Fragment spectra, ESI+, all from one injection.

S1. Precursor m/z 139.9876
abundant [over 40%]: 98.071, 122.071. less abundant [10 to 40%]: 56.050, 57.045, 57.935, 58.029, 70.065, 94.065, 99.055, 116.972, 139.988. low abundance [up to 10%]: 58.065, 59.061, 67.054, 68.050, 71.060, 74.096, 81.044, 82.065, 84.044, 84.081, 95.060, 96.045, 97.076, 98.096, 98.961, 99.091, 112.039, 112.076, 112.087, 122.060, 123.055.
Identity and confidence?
No annotation. It comes off at 3.6 min.

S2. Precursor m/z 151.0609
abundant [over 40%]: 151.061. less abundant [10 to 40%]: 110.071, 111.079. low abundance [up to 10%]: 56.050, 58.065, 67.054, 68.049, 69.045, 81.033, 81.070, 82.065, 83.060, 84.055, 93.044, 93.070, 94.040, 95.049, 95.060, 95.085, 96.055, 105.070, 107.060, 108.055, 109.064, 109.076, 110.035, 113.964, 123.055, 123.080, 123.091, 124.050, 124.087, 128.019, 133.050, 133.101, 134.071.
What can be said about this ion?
The ion is C6H7N4O+. It comes off at 3.6 min.

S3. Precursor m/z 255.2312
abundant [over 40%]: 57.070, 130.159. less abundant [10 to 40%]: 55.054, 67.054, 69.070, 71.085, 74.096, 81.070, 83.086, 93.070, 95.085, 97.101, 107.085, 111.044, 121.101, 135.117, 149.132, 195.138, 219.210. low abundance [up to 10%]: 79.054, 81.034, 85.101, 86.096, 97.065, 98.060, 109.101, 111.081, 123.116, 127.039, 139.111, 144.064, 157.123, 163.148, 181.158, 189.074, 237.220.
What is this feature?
The ion is C16H31O2+. Likely class: Fatty Acyls. (p = 1.00). It comes off at 3.6 min.
Peaks:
  m/z 55.054 C4H7+
  m/z 57.070 C4H9+
  m/z 67.054 C5H7+
  m/z 69.070 C5H9+
  m/z 71.085 C5H11+
  m/z 79.054 C6H7+
  m/z 81.034 C5H5O+
  m/z 81.070 C6H9+
  m/z 83.086 C6H11+
  m/z 85.101 C6H13+
  m/z 93.070 C7H9+
  m/z 95.085 C7H11+
  m/z 97.065 C6H9O+
  m/z 97.101 C7H13+
  m/z 107.085 C8H11+
  m/z 109.101 C8H13+
  m/z 111.081 C7H11O+
  m/z 121.101 C9H13+
  m/z 123.116 C9H15+
  m/z 135.117 C10H15+
  m/z 139.111 C9H15O+
  m/z 157.123 C9H17O2+ (loss of C7H14)
  m/z 181.158 C12H21O+ (loss of C4H10O)
  m/z 219.210 C16H27+ (loss of 2 H2O)
  m/z 237.220 C16H29O+ (loss of H2O)

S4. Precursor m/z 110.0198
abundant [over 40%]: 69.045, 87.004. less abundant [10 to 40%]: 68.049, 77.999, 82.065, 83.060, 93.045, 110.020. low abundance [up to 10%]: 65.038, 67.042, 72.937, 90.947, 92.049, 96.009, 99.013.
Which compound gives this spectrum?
No annotation. It comes off at 3.7 min.

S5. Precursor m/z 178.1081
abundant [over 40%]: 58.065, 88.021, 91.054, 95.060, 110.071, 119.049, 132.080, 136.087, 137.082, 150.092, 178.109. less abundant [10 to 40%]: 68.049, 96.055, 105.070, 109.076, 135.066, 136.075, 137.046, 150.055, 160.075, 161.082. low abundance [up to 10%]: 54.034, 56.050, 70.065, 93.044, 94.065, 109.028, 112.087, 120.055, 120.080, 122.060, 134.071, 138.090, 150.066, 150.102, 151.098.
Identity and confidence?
The ion is C8H12N5+. (p = 1.00). It comes off at 3.8 min.
Peaks:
  m/z 54.034 C3H4N+
  m/z 56.050 C3H6N+
  m/z 58.065 C3H8N+
  m/z 68.049 C4H6N+
  m/z 70.065 C4H8N+
  m/z 93.044 C5H5N2+ (loss of C3H7N3)
  m/z 94.065 C6H8N+ (loss of C2H4N4)
  m/z 95.060 C5H7N2+ (loss of C3H5N3)
  m/z 96.055 C4H6N3+ (loss of C4H6N2)
  m/z 109.076 C6H9N2+ (loss of C2H3N3)
  m/z 110.071 C5H8N3+ (loss of C3H4N2)
  m/z 112.087 C5H10N3+ (loss of C3H2N2)
  m/z 120.055 C6H6N3+ (loss of C2H6N2)
  m/z 134.071 C7H8N3+ (loss of CH4N2)
  m/z 135.066 C6H7N4+ (loss of C2H5N)
  m/z 136.087 C7H10N3+ (loss of CH2N2)
  m/z 137.082 C6H9N4+ (loss of C2H3N)
  m/z 161.082 C8H9N4+ (loss of NH3)
  m/z 178.109 precursor

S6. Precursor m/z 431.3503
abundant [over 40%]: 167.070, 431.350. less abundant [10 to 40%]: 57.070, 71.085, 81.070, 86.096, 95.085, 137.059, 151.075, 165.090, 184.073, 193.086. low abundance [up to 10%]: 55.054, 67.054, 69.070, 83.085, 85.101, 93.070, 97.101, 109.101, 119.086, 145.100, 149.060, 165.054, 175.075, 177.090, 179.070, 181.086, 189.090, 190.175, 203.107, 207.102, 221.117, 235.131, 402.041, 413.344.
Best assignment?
By mass alone: 95.085 C7H11+, 93.070 C7H9+, 86.096 C5H12N+, 85.101 C6H13+, 83.085 C6H11+, 81.070 C6H9+, 71.085 C5H11+, 69.070 C5H9+, 57.070 C4H9+. It comes off at 3.8 min.

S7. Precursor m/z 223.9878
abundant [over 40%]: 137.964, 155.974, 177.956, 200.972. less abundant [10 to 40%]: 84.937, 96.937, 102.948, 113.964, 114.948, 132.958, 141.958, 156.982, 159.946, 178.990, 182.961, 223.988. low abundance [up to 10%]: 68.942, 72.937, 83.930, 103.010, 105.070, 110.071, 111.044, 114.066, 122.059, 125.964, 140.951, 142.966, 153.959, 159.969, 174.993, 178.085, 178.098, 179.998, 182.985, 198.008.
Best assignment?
Reads as inorganic or metal-containing ion. This scan alone may not settle the call. (p = 0.78). It comes off at 3.8 min.

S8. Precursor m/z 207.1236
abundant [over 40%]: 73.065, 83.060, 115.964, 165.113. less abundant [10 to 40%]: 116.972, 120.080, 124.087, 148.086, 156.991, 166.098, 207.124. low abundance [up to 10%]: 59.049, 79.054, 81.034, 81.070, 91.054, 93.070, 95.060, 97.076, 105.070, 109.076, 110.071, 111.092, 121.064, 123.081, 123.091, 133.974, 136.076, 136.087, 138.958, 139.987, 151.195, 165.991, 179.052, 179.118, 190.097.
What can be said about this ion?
Best ion formula, uncertain: C10H15N4O+. (p = 0.75). It comes off at 3.8 min.
Peaks:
  m/z 59.049 C3H7O+
  m/z 73.065 C4H9O+
  m/z 81.034 C5H5O+
  m/z 81.070 C6H9+
  m/z 83.060 C4H7N2+
  m/z 91.054 C7H7+
  m/z 93.070 C7H9+
  m/z 95.060 C5H7N2+
  m/z 97.076 C5H9N2+
  m/z 105.070 C8H9+
  m/z 110.071 C5H8N3+ (loss of C5H7NO)
  m/z 111.092 C6H11N2+ (loss of C4H4N2O)
  m/z 120.080 C8H10N+ (loss of C2H5N3O)
  m/z 121.064 C8H9O+ (loss of C2H6N4)
  m/z 123.091 C7H11N2+ (loss of C3H4N2O)
  m/z 124.087 C6H10N3+ (loss of C4H5NO)
  m/z 136.076 C8H10NO+ (loss of C2H5N3)
  m/z 136.087 C7H10N3+ (loss of C3H5NO)
  m/z 148.086 C8H10N3+ (loss of C2H5NO)
  m/z 165.113 C8H13N4+ (loss of C2H2O)
  m/z 166.098 C8H12N3O+ (loss of C2H3N)
  m/z 190.097 C10H12N3O+ (loss of NH3)
  m/z 207.124 precursor

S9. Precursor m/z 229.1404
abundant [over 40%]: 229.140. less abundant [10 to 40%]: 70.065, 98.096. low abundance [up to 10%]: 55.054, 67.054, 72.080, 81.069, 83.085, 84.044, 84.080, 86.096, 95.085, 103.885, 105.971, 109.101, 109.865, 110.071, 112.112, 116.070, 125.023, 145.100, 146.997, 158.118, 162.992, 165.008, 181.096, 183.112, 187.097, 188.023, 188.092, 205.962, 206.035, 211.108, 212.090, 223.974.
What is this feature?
By mass alone: 158.118 C8H16NO2+, 112.112 C7H14N+, 110.071 C5H8N3+, 98.096 C6H12N+, 86.096 C5H12N+, 84.080 C5H10N+, 72.080 C4H10N+, 70.065 C4H8N+. Possible markers: 110.071 (histidine immonium), 86.096 (leucine or isoleucine immonium), 70.065 (proline immonium). It comes off at 3.8 min.

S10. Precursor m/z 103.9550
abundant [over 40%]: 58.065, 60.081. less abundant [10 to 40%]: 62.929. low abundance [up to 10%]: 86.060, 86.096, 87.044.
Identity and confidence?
Unknown. It comes off at 3.8 min.

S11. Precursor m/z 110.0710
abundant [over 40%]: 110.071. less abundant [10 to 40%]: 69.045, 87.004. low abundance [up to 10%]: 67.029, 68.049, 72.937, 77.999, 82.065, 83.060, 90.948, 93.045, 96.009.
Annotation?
The ion is C5H8N3+. (p = 1.00). It comes off at 3.8 min.
Peaks:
  m/z 67.029 C3H3N2+ (loss of C2H5N)
  m/z 68.049 C4H6N+ (loss of CH2N2)
  m/z 69.045 C3H5N2+ (loss of C2H3N)
  m/z 83.060 C4H7N2+ (loss of HCN)
  m/z 93.045 C5H5N2+ (loss of NH3)
  m/z 110.071 precursor

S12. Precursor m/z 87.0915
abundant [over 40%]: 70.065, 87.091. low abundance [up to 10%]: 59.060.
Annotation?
Tentatively Piperazine, C1CNCCN1 (C4H10N2, [M+H]+). (p = 0.70). It comes off at 3.9 min.
Possible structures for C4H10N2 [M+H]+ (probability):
  Piperazine, C1CNCCN1 (0.70)
  pyrrolidin-3-amine, NC1CCNC1 (0.04)
  other (0.26)
Peaks:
  m/z 59.060 C2H7N2+ (loss of C2H4)
  m/z 70.065 C4H8N+ (loss of NH3)
  m/z 87.091 precursor

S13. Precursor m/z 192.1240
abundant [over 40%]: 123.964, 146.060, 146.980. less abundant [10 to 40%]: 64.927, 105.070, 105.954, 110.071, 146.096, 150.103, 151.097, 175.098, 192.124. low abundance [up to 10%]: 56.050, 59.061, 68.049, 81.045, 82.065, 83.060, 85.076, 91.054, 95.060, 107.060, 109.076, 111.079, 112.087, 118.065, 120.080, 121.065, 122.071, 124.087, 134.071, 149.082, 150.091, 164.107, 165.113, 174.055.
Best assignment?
Best ion formula, uncertain: C9H14N5+. It comes off at 3.9 min.

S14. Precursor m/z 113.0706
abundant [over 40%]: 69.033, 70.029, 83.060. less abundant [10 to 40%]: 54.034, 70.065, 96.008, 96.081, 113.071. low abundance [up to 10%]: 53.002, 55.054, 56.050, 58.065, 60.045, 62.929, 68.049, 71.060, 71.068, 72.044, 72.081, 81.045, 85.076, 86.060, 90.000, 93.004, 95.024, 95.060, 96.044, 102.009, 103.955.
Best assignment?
Ion C5H9N2O+, likely [M+H]+ of C5H8N2O; structure open. (p = 0.73). It comes off at 3.9 min.
Possible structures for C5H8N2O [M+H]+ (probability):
  2H-pyrimidin-1-ylmethanol, OCN1C=CC=NC1 (0.13)
  other (0.87)
Peaks:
  m/z 54.034 C3H4N+ (loss of C2H5NO)
  m/z 56.050 C3H6N+ (loss of C2H3NO)
  m/z 58.065 C3H8N+ (loss of C2HNO)
  m/z 60.045 C2H6NO+ (loss of C3H3N)
  m/z 68.049 C4H6N+ (loss of CH3NO)
  m/z 69.033 C4H5O+ (loss of CH4N2)
  m/z 70.029 C3H4NO+ (loss of C2H5N)
  m/z 70.065 C4H8N+ (loss of HNCO)
  m/z 81.045 C4H5N2+ (loss of CH4O)
  m/z 83.060 C4H7N2+ (loss of CH2O)
  m/z 95.060 C5H7N2+ (loss of H2O)
  m/z 96.044 C5H6NO+ (loss of NH3)
  m/z 113.071 precursor

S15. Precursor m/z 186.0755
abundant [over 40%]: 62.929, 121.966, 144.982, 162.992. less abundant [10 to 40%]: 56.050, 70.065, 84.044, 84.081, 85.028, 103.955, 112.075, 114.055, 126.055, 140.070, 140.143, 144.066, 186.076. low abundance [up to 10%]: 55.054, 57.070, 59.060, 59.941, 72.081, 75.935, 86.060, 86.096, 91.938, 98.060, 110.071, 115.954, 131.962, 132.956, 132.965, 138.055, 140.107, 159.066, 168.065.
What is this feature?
Best ion formula, uncertain: C8H12NO4+. Much of the strong signal is not assigned to this ion. It comes off at 4.0 min.

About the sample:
Species: Mus musculus
Acquired on: Q Exactive
Preparation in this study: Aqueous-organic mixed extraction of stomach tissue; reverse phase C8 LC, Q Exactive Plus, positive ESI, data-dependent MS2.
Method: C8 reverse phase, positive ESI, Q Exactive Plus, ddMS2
Material: stomach tissue
Data set: Mice GIMap Stomach Positive
